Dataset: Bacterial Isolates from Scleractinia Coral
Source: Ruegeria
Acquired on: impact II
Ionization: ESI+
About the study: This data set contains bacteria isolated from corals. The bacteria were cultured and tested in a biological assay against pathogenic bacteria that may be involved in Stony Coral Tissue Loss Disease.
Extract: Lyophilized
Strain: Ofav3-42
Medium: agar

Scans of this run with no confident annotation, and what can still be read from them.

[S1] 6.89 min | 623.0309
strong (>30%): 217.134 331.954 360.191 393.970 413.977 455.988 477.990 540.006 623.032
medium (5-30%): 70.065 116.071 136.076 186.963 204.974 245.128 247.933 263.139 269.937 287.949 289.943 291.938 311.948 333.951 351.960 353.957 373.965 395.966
Fragments with one fitting formula: 136.076 C8H10NO+, 116.071 C5H10NO2+, 70.065 C4H8N+. Possible markers: 136.076 (tyrosine immonium), 70.065 (proline immonium). Formula: undetermined. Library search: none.

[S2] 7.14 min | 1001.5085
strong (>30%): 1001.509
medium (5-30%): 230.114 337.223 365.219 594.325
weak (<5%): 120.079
Tentative composition C50H69N10O12+.
Chance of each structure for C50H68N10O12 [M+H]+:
  CCC(C)C(NC(=O)C1CCCN1C(=O)CNC(=O)C1CCCN1C(=O)C(Cc1ccccc1)NC(=O)C1CCCN1C(=O)C(N)Cc1ccc(O)cc1)C(=O)N1CCCC1C(=O)NC(CC(N)=O)C(=O)O (0.38)
  not listed (0.62)

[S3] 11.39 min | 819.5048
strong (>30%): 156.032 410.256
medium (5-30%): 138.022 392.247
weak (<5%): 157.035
Tentative composition C38H79N2O12S2+.
Annotated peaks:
  m/z 392.247 C19H38NO5S+
  m/z 156.032 C3H10NO4S+
  m/z 138.022 C3H8NO3S+

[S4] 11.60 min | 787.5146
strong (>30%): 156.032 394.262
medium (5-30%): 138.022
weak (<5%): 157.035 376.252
Tentative composition C38H79N2O10S2+.
Annotated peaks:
  m/z 156.032 C3H10NO4S+
  m/z 138.022 C3H8NO3S+
Chance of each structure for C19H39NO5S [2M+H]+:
  CCCCCCCCCCCCCCCC(=O)NCC(O)CS(=O)(=O)O (in silico) (0.13)
  not listed (0.87)

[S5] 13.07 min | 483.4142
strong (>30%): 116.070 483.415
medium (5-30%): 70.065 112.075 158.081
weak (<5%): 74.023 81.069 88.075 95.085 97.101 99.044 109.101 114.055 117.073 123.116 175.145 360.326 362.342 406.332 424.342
Tentative composition C28H55N2O4+. Class: Carboxylic acids and derivatives.
Annotated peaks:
  m/z 483.415 precursor
  m/z 424.342 C25H46NO4+ (loss of C3H9N)
  m/z 406.332 C25H44NO3+ (loss of C3H11NO)
  m/z 158.081 C7H12NO3+
  m/z 116.070 C5H10NO2+
  m/z 114.055 C5H8NO2+
  m/z 112.075 C6H10NO+
  m/z 109.101 C8H13+
  m/z 95.085 C7H11+
  m/z 88.075 C4H10NO+
  m/z 81.069 C6H9+
  m/z 74.023 C2H4NO2+
  m/z 70.065 C4H8N+

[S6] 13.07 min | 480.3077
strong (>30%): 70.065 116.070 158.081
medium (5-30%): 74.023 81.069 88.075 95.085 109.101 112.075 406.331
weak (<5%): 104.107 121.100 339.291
C23H47NO7P+; most likely C23H46NO7P as [M+H]+. No structure assigned. This scan alone may not settle the call.
Annotated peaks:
  m/z 158.081 C7H12NO3+
  m/z 116.070 C5H10NO2+
  m/z 112.075 C6H10NO+
  m/z 109.101 C8H13+
  m/z 95.085 C7H11+
  m/z 88.075 C4H10NO+
  m/z 81.069 C6H9+
  m/z 74.023 C2H4NO2+
  m/z 70.065 C4H8N+

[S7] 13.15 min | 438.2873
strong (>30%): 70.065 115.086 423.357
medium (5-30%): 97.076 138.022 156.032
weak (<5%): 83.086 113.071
Fragments with one fitting formula: 115.086 C5H11N2O+, 97.076 C5H9N2+, 70.065 C4H8N+. Possible markers: 70.065 (proline immonium). Formula: undetermined. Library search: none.

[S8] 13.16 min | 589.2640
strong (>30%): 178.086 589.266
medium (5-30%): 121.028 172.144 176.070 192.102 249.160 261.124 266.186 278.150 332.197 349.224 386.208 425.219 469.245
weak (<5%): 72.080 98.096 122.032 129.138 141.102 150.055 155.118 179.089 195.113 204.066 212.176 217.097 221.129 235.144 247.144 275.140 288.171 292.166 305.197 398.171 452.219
C32H37N4O7+; most likely C32H36N4O7 as [M+H]+. No structure assigned. Class: Benzene and substituted derivatives.
Annotated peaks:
  m/z 589.266 precursor
  m/z 469.245 C25H33N4O5+
  m/z 425.219 C23H29N4O4+
  m/z 398.171 C21H24N3O5+
  m/z 386.208 C21H28N3O4+
  m/z 332.197 C18H26N3O3+
  m/z 292.166 C15H22N3O3+
  m/z 288.171 C16H22N3O2+
  m/z 278.150 C14H20N3O3+
  m/z 266.186 C14H24N3O2+
  m/z 261.124 C14H17N2O3+
  m/z 249.160 C14H21N2O2+
  m/z 247.144 C14H19N2O2+
  m/z 235.144 C13H19N2O2+
  m/z 217.097 C12H13N2O2+
  m/z 204.066 C11H10NO3+
  m/z 192.102 C11H14NO2+
  m/z 178.086 C10H12NO2+
  m/z 176.070 C10H10NO2+
  m/z 172.144 C8H18N3O+
  m/z 155.118 C8H15N2O+
  m/z 141.102 C7H13N2O+
  m/z 129.138 C7H17N2+
  m/z 121.028 C7H5O2+
  m/z 98.096 C6H12N+
  m/z 72.080 C4H10N+
Chance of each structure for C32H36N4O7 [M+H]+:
  CC1OC(c2ccccc2O)=NC1C(=O)N(CCCCNC(=O)c1ccccc1O)CCCNC(=O)c1ccccc1O (in silico) (0.22)
  not listed (0.78)

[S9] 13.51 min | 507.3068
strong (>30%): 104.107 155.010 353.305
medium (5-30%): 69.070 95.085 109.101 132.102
Fragments with one fitting formula: 132.102 C6H14NO2+, 109.101 C8H13+, 104.107 C5H14NO+, 95.085 C7H11+, 69.070 C5H9+. Possible markers: 104.107 (choline). Formula: undetermined. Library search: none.

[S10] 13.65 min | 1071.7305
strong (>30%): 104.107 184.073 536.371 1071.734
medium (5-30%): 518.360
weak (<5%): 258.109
Tentative composition C54H109N2O14P2+. Another ion of the same compound would help confirm this.
Annotated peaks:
  m/z 1071.734 precursor
  m/z 184.073 C5H15NO4P+
  m/z 104.107 C5H14NO+

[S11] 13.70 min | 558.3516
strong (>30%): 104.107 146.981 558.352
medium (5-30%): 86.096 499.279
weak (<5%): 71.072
A weak lead: LPC 19:1, C27H54NO7P, [M+Na]+.
Annotated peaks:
  m/z 558.352 precursor
  m/z 499.279 C24H45NaO7P+ (loss of C3H9N)
  m/z 146.981 C2H5NaO4P+
  m/z 104.107 C5H14NO+
  m/z 86.096 C5H12N+

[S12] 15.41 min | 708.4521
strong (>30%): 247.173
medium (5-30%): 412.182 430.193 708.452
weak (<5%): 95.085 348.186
Formula candidates: C39H68NO6P2+ 0.10. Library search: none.

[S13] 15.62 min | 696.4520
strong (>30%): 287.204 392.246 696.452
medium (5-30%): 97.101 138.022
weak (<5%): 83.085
Fragments with one fitting formula: 97.101 C7H13+. Formula candidates: C38H68NO6P2+ 0.09. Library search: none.

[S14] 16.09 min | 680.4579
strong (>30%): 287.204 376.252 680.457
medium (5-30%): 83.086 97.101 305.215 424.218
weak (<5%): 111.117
Fragments with one fitting formula: 97.101 C7H13+, 83.086 C6H11+. Formula: undetermined. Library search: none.

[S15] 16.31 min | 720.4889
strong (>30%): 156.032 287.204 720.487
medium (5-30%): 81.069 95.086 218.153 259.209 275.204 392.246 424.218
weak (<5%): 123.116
Fragments with one fitting formula: 95.086 C7H11+, 81.069 C6H9+. Formula: undetermined. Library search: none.

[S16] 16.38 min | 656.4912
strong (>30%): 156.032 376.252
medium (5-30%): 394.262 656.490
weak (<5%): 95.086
Tentative composition C37H70NO6S+.
Annotated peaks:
  m/z 656.490 precursor
  m/z 394.262 C19H40NO5S+
  m/z 376.252 C19H38NO4S+
  m/z 156.032 C3H10NO4S+
